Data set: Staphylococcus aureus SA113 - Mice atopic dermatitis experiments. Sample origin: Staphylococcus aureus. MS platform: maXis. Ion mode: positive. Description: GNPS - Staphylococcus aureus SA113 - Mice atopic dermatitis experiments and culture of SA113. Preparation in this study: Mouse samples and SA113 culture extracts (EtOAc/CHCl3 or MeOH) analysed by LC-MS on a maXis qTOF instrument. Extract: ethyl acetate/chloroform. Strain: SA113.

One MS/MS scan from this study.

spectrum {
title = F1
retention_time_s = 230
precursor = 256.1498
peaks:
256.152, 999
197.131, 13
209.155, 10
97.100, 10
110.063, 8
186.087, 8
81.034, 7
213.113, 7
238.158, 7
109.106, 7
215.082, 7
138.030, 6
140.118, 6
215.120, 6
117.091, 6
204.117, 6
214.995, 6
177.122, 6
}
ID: Composition C11H23NNaO4+; not identified further. This ion alone may not settle the call.
